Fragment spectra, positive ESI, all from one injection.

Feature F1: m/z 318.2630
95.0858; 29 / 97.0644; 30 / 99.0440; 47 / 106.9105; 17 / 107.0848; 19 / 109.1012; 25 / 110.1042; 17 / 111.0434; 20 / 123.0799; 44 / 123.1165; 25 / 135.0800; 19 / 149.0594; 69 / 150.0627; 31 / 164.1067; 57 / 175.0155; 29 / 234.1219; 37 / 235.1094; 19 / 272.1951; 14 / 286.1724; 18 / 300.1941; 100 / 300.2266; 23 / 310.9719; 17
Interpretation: Fragments with one fitting formula: 109.1012 C8H13+, 107.0848 C8H11+, 99.0440 C5H7O2+, 97.0644 C6H9O+, 95.0858 C7H11+. Observed at 10.0 min.

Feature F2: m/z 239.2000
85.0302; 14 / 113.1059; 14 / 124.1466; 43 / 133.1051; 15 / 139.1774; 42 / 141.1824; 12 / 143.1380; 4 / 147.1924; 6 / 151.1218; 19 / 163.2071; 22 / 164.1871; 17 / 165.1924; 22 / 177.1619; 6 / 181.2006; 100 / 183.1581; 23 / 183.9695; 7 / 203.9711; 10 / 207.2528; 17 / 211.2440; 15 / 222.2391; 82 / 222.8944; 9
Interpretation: Ion formula probably C15H27O2+. A better scan would help confirm this. Much of the strong signal is not assigned to this ion. Observed at 10.1 min.

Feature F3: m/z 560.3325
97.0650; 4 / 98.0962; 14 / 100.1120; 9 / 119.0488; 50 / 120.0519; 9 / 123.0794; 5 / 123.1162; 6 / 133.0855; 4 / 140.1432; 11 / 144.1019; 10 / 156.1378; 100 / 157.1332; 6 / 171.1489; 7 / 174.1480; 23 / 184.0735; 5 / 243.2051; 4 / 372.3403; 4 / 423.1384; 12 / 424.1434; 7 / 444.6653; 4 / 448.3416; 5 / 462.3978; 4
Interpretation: Fragments with one fitting formula: 171.1489 C9H19N2O+, 157.1332 C8H17N2O+, 156.1378 C9H18NO+, 144.1019 C7H14NO2+, 140.1432 C9H18N+, 123.1162 C9H15+, 100.1120 C6H14N+, 98.0962 C6H12N+. Observed at 10.1 min.

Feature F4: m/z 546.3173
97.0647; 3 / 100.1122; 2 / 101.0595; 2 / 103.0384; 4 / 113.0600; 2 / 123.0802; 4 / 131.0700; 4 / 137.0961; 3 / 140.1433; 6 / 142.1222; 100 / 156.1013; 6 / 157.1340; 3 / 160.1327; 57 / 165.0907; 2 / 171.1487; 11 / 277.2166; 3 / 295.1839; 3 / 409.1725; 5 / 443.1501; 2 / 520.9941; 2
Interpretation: Fragments with one fitting formula: 160.1327 C8H18NO2+, 142.1222 C8H16NO+, 140.1433 C9H18N+. Observed at 10.1 min.

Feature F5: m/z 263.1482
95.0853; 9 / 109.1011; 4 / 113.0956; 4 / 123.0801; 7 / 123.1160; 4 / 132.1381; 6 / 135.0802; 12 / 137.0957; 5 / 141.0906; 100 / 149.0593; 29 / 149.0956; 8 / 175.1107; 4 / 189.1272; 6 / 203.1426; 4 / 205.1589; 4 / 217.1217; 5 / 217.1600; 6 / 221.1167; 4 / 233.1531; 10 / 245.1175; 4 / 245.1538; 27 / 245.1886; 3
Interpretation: Ranked ion formulas (unconfirmed): C12H23O6+ (score 0.39, explains 61%). Fragments with one fitting formula: 141.0906 C8H13O2+, 132.1381 C7H18NO+, 95.0853 C7H11+. Observed at 10.2 min.

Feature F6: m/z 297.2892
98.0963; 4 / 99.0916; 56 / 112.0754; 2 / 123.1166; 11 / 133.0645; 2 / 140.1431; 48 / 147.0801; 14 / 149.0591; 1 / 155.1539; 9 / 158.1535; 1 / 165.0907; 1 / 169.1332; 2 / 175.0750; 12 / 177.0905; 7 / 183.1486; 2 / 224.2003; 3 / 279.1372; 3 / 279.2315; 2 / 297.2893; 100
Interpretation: Likely formula C18H36N2O ([M+H]+, ion C18H37N2O+). Observed at 10.2 min.
Ranked candidates for C18H36N2O [M+H]+: N-(2,2,6,6-tetramethylpiperidin-4-yl)nonanamide, CCCCCCCCC(=O)NC1CC(C)(C)NC(C)(C)C1: 0.16; CC1(C)CC(OC2CC(C)(C)NC(C)(C)C2)CC(C)(C)N1: 0.14; CC1(C)CCCC(C)(C)N1N1C(C)(C)CC(O)CC1(C)C: 0.10; something else: 0.60
Peaks: 98.0963 C6H12N+; 99.0916 C5H11N2+; 123.1166 C9H15+; 140.1431 C9H18N+; 155.1539 C9H19N2+; 169.1332 C9H17N2O+; 224.2003 C14H26NO+; 297.2893 C18H37N2O+ (precursor)

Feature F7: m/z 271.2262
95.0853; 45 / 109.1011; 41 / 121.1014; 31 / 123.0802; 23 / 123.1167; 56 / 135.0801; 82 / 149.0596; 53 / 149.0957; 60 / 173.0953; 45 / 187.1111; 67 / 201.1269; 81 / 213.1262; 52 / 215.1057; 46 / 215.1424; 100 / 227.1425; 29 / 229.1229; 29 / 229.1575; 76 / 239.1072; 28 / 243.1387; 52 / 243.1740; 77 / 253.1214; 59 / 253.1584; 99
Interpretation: Fragments with one fitting formula: 123.1167 C9H15+, 109.1011 C8H13+, 95.0853 C7H11+. Observed at 10.2 min.

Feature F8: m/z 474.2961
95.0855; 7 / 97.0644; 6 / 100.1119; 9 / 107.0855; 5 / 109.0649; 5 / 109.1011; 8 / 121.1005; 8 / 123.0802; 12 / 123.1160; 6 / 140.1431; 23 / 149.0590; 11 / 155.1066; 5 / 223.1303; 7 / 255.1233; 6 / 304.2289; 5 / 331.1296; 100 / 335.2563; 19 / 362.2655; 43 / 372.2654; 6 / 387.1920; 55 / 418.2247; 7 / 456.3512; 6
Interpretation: Fragments with one fitting formula: 155.1066 C9H15O2+, 140.1431 C9H18N+, 123.1160 C9H15+, 123.0802 C8H11O+, 121.1005 C9H13+, 109.1011 C8H13+, 107.0855 C8H11+, 100.1119 C6H14N+, 97.0644 C6H9O+, 95.0855 C7H11+. Observed at 10.2 min.

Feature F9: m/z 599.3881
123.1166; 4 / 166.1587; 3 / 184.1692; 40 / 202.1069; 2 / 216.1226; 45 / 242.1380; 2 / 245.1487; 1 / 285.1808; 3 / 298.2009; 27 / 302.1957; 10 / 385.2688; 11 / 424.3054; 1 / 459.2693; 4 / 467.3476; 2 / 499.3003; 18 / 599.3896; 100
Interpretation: Ranked ion formulas (unconfirmed): C31H55N2O9+ (score 0.62, explains 100%). Under C31H55N2O9+: assigned ions: 499.3003 C25H43N2O8+, 467.3476 C26H47N2O5+, 459.2693 C22H39N2O8+, 385.2688 C20H37N2O5+, 302.1957 C15H28NO5+, 298.2009 C16H28NO4+, 285.1808 C14H25N2O4+, 242.1380 C12H20NO4+, 216.1226 C10H18NO4+, 202.1069 C9H16NO4+, 184.1692 C11H22NO+, 166.1587 C11H20N+, 123.1166 C9H15+. Observed at 10.3 min.

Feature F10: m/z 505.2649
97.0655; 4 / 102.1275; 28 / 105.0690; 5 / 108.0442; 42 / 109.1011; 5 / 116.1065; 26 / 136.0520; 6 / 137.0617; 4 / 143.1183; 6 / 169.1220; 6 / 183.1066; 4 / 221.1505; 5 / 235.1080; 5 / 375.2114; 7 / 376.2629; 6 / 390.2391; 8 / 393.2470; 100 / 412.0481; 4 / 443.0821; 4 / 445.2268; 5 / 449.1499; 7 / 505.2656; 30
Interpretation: Ranked ion formulas (unconfirmed): C23H42N2O8P+ (score 0.37, explains 76%). Fragments with one fitting formula: 169.1220 C10H17O2+, 143.1183 C7H15N2O+, 116.1065 C6H14NO+, 108.0442 C6H6NO+, 102.1275 C6H16N+. Observed at 10.3 min.

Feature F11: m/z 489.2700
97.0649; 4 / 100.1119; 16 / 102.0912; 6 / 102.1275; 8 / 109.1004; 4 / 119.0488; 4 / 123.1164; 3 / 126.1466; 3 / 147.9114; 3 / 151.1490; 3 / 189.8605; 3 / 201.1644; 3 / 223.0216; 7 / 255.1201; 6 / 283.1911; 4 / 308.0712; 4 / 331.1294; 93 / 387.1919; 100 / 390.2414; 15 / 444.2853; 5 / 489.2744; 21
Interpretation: Fragments with one fitting formula: 102.1275 C6H16N+, 102.0912 C5H12NO+, 100.1119 C6H14N+. Observed at 10.3 min.

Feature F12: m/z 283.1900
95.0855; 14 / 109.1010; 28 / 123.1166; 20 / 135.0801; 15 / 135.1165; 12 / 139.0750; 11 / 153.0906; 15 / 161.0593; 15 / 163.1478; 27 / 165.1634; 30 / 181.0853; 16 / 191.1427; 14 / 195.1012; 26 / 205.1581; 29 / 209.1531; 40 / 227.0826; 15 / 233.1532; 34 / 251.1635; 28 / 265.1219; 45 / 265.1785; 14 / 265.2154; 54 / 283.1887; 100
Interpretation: Likely formula C16H26O4 ([M+H]+, ion C16H27O4+). Observed at 10.4 min.
Peaks: 95.0855 C7H11+; 109.1010 C8H13+; 123.1166 C9H15+; 135.0801 C9H11O+; 135.1165 C10H15+; 139.0750 C8H11O2+; 153.0906 C9H13O2+; 163.1478 C12H19+; 165.1634 C12H21+; 181.0853 C10H13O3+; 191.1427 C13H19O+; 195.1012 C11H15O3+; 205.1581 C14H21O+; 209.1531 C13H21O2+; 233.1532 C15H21O2+; 251.1635 C15H23O3+; 265.1785 C16H25O3+; 283.1887 C16H27O4+ (precursor)

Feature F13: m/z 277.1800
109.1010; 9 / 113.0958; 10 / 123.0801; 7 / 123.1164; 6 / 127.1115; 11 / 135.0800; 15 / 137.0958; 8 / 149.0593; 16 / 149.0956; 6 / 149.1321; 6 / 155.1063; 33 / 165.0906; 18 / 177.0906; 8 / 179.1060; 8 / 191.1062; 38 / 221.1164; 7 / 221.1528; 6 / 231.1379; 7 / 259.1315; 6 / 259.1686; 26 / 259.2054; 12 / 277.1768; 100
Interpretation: Ranked ion formulas (unconfirmed): C17H25O3+ (score 0.82, explains 91%). Under C17H25O3+: main product ions: 259.1686 C17H23O2+, 231.1379 C15H19O2+, 221.1528 C14H21O2+, 221.1164 C13H17O3+, 191.1062 C12H15O2+, 179.1060 C11H15O2+, 177.0906 C11H13O2+, 165.0906 C10H13O2+, 155.1063 C9H15O2+, 149.1321 C11H17+, 149.0956 C10H13O+, 149.0593 C9H9O2+, 137.0958 C9H13O+, 135.0800 C9H11O+, 127.1115 C8H15O+, 123.1164 C9H15+, 123.0801 C8H11O+, 113.0958 C7H13O+, 109.1010 C8H13+. Neutral losses: C2H6O to 231.1379. Observed at 10.4 min.

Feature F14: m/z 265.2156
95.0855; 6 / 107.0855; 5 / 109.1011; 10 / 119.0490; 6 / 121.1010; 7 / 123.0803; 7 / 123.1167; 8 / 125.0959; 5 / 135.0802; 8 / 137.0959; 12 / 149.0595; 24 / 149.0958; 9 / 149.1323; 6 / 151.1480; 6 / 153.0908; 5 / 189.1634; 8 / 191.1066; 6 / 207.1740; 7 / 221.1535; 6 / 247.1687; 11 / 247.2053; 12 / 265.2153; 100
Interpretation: Ion formula probably C17H29O2+. Observed at 10.4 min.
Peaks: 95.0855 C7H11+; 107.0855 C8H11+; 109.1011 C8H13+; 119.0490 C8H7O+; 121.1010 C9H13+; 123.0803 C8H11O+; 123.1167 C9H15+; 125.0959 C8H13O+; 135.0802 C9H11O+; 137.0959 C9H13O+; 149.0958 C10H13O+; 149.1323 C11H17+; 151.1480 C11H19+; 153.0908 C9H13O2+; 189.1634 C14H21+; 207.1740 C14H23O+; 221.1535 C14H21O2+; 247.2053 C17H27O+; 265.2153 C17H29O2+ (precursor)

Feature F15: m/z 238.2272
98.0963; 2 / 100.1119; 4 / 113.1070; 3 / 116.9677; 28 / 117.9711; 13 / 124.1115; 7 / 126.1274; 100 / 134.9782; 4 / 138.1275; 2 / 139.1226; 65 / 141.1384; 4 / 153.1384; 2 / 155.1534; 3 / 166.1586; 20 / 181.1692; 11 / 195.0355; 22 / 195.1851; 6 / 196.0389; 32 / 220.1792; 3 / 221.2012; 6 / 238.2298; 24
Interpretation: Ion formula probably C14H28N3+. Observed at 10.5 min.
Peaks: 124.1115 C8H14N+; 126.1274 C8H16N+; 139.1226 C8H15N2+; 166.1586 C11H20N+; 181.1692 C11H21N2+; 195.1851 C12H23N2+; 221.2012 C14H25N2+; 238.2298 C14H28N3+ (precursor)

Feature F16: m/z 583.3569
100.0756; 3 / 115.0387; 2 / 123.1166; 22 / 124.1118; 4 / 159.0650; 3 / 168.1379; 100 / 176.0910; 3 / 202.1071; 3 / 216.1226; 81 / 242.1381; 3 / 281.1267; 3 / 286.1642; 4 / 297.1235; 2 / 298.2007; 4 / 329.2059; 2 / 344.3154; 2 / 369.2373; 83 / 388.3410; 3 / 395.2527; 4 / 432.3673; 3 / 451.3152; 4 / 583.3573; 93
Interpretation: Ranked ion formulas (unconfirmed): C30H51N2O9+ (score 0.51, explains 100%). Under C30H51N2O9+: peaks explained: 369.2373 C19H33N2O5+, 286.1642 C14H24NO5+, 216.1226 C10H18NO4+, 168.1379 C10H18NO+, 123.1166 C9H15+. Observed at 10.5 min.

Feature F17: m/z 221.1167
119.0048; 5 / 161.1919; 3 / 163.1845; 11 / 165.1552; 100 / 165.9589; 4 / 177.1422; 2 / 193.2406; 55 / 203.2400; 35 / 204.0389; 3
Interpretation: Ion formula C13H17O3+; adduct and structure open. A better scan would help confirm this. Much of the strong signal is not assigned to this ion. Observed at 10.9 min.

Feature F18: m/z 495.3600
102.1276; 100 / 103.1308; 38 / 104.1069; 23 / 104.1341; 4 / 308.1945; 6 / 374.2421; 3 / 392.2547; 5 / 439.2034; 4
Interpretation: Fragments with one fitting formula: 104.1069 C5H14NO+, 102.1276 C6H16N+. Commonly read as 104.1069 (choline), though other structures fit. Observed at 10.9 min.

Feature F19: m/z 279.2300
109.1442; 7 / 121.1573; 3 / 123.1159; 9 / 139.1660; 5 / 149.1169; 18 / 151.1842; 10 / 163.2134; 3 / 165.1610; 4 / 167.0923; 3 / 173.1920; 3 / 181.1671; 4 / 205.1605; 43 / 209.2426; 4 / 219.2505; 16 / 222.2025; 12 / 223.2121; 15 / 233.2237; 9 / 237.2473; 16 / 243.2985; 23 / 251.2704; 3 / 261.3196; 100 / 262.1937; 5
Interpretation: Ion formula C18H31O2+; adduct and structure open. A better scan would help confirm this. Much of the strong signal is not assigned to this ion. Observed at 11.0 min.

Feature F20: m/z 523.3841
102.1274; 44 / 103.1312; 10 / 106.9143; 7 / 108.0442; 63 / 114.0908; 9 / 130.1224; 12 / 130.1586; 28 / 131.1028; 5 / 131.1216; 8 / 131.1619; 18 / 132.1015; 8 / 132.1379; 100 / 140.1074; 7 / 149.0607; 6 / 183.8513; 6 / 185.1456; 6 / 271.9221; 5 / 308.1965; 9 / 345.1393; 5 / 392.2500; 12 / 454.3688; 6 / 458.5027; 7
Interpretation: Ranked ion formulas (unconfirmed): C26H56N2O6P+ (score 0.35, explains 65%). Fragments with one fitting formula: 140.1074 C8H14NO+, 132.1379 C7H18NO+, 132.1015 C6H14NO2+, 130.1586 C8H20N+, 130.1224 C7H16NO+, 108.0442 C6H6NO+, 102.1274 C6H16N+. Observed at 11.0 min.

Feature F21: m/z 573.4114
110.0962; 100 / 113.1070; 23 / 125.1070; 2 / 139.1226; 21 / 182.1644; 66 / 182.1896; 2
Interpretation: Fragments with one fitting formula: 139.1226 C8H15N2+, 113.1070 C6H13N2+, 110.0962 C7H12N+. Observed at 11.3 min.

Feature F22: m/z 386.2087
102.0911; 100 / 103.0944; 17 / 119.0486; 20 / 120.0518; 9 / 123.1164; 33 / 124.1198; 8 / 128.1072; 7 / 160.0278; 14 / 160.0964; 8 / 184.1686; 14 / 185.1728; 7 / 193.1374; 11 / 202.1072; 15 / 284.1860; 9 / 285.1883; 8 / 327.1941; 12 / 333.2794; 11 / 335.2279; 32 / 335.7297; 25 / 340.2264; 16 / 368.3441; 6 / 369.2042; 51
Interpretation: Fragments with one fitting formula: 160.0964 C7H14NO3+, 128.1072 C7H14NO+, 123.1164 C9H15+, 102.0911 C5H12NO+. Observed at 11.3 min.

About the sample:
Organism: Homo sapiens
Instrument: LTQ Orbitrap Velos
Method: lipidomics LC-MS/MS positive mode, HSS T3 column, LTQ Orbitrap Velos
Time: 36 h
Material: primary human airway epithelial cells
Treatment: icMERS-CoV infection
Study: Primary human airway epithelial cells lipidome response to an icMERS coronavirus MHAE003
